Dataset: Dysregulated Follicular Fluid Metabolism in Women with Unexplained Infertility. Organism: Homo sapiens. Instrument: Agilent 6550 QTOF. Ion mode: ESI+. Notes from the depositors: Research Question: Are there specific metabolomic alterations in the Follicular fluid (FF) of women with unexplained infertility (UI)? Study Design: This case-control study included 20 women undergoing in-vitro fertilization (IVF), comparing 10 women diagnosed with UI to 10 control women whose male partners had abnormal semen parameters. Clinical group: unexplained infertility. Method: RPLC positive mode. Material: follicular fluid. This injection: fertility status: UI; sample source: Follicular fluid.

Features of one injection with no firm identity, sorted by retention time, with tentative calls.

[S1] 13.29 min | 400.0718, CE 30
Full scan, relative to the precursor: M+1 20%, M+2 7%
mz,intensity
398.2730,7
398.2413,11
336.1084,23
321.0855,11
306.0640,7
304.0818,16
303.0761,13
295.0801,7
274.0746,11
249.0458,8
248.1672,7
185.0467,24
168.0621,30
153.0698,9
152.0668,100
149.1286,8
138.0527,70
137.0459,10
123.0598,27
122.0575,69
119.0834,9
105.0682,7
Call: Tentatively COc1ccnc(CS(=O)(=O)c2nc3ccc(OC(F)F)cc3[nH]2)c1OC or a related isomer (C16H15F2N3O5S, [M+H]+).

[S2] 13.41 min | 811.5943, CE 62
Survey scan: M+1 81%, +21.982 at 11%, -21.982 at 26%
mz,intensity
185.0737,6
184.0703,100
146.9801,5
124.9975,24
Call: Tentative composition C46H85NO8P+. What was isolated is the M+1 isotope of that ion.

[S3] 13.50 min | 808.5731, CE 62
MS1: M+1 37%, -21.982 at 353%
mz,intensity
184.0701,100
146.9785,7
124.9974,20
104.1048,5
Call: Tentative composition C46H81NO8P+. What was isolated is the M+2 isotope of that ion.

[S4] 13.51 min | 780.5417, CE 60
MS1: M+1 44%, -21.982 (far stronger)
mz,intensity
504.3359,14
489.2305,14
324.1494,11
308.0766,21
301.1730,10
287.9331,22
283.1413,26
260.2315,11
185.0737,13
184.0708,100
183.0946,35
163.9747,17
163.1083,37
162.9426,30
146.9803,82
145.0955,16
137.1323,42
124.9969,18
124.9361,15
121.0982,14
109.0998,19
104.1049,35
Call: Tentative composition C42H80NNaO8P+. Another ion of the same compound would help confirm this.
Annotated peaks: 504.3359 = C24H52NNaO6P+; 283.1413 = C13H25NaO3P+; 260.2315 = C16H31NNa+; 163.1083 = C9H16NaO+; 146.9803 = C2H5NaO4P+; 137.1323 = C10H17+; 109.0998 = C8H13+

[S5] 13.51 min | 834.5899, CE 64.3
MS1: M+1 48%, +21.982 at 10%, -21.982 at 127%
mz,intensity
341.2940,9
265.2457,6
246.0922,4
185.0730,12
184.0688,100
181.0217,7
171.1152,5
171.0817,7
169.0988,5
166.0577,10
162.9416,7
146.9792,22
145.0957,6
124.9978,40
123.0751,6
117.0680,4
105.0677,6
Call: Tentative composition C46H86NNaO8P+. Class: Glycerophospholipids. Another ion of the same compound would help confirm this.
Annotated peaks: 181.0217 = C3H11NaO5P+; 171.1152 = C13H15+; 162.9416 = C3O6P+; 117.0680 = C9H9+

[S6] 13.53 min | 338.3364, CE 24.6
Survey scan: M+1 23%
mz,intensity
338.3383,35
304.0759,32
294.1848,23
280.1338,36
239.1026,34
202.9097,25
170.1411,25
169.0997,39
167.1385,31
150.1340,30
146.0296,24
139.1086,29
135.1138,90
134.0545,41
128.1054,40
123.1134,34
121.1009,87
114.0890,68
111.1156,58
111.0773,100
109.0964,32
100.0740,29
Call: Small ions: 121.1009 C9H13+, 111.1156 C8H15+.

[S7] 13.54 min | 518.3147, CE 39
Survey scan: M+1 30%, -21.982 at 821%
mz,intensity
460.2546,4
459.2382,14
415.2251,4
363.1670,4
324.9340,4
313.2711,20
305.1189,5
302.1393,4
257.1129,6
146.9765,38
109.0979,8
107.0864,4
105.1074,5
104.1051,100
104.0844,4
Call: Tentative composition C24H50NNaO7P+. A better scan would help confirm this. Some main peaks are unassigned, so the spectrum may be mixed.

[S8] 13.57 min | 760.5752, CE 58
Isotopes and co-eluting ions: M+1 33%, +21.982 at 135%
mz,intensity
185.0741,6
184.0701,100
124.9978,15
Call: Tentative composition C42H81NO8P+. What was isolated is the M+2 isotope of that ion.

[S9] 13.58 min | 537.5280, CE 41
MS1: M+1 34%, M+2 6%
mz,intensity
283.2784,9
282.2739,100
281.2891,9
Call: The ion is C34H69N2O2+. A better scan would help confirm this. Some main peaks are unassigned, so the spectrum may be mixed.

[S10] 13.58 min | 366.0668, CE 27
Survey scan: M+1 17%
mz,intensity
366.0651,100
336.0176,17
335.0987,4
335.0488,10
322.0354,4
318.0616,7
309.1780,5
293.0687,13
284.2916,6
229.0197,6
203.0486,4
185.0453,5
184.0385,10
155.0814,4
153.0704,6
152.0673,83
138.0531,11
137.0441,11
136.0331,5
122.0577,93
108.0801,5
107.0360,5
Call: Small ions: 108.0801 C7H10N+.

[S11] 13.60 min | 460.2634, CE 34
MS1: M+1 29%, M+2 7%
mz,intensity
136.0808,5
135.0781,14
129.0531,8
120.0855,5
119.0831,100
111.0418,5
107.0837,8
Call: Tentative composition C26H38NO6+. A better scan would help confirm this. Some main peaks are unassigned, so the spectrum may be mixed.

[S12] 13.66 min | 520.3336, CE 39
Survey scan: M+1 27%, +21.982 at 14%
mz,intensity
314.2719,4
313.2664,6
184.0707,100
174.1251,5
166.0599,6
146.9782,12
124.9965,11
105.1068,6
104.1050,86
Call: The ion is C26H51NO7P+. A better scan would help confirm this.

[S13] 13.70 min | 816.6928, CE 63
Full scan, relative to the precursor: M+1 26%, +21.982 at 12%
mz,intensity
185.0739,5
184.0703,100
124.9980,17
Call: The ion is C47H96N2O6P+. What was isolated is the M+1 isotope of that ion.

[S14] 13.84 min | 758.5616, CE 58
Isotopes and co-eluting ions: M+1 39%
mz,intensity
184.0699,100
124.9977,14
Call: The ion is C42H81NO8P+. A better scan would help confirm this.

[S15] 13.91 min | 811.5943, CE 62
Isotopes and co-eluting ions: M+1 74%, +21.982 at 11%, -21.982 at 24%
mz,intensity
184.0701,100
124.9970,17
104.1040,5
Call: Tentative composition C46H85NO8P+. What was isolated is the M+1 isotope of that ion.

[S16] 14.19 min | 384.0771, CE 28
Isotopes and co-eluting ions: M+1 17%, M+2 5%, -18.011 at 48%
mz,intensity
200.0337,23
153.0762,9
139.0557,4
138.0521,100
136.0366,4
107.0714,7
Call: The ion is C16H16F2N3O4S+.

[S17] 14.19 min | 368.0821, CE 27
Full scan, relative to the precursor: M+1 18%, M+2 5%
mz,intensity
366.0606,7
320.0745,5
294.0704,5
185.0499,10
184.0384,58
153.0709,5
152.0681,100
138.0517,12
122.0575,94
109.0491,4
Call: No confident match or formula.

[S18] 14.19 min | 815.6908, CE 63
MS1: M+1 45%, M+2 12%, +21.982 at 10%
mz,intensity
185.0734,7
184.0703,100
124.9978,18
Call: Tentative composition C47H94N2O6P+. What was isolated is the M+2 isotope of that ion.

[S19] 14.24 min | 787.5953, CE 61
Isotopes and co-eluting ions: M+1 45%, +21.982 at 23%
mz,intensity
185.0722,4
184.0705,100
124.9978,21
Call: Tentative composition C44H85NO8P+. What was isolated is the M+1 isotope of that ion.

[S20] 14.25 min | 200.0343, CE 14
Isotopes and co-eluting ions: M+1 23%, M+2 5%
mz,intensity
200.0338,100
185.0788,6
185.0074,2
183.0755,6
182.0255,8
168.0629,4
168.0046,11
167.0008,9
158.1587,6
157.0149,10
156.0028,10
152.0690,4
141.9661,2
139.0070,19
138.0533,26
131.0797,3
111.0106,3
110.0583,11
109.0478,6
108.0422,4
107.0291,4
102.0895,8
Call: No annotation.

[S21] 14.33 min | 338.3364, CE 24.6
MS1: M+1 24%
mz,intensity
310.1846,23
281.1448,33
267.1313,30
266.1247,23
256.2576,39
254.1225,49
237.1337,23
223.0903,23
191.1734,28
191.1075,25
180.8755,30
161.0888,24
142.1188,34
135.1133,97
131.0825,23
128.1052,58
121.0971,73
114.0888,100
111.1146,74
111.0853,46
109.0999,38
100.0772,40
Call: Small ions: 109.0999 C8H13+.

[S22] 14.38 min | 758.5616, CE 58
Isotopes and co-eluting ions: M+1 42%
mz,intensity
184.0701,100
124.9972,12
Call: The ion is C42H81NO8P+. A better scan would help confirm this.
